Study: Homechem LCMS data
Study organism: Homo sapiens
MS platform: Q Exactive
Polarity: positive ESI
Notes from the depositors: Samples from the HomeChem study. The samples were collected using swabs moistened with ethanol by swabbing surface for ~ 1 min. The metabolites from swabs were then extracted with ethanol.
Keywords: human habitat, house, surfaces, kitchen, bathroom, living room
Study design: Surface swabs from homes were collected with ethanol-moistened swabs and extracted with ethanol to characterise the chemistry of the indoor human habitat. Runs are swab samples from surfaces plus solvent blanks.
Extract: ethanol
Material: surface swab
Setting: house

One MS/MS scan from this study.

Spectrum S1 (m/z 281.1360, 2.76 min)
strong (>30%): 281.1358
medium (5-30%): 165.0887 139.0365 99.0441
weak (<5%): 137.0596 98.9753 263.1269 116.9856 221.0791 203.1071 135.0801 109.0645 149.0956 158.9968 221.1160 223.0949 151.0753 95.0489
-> Best ion formula, uncertain: C13H22NaO5+. Confidence 0.56.
Peak formulas, by exact mass: 281.1358 C13H22NaO5+ (precursor); 223.0949 C10H16NaO4+; 221.0791 C10H14NaO4+; 203.1071 C13H15O2+; 165.0887 C8H14NaO2+; 151.0753 C9H11O2+; 149.0956 C10H13O+; 139.0365 C5H8NaO3+; 137.0596 C8H9O2+; 135.0801 C9H11O+; 109.0645 C7H9O+; 99.0441 C5H7O2+; 95.0489 C6H7O+
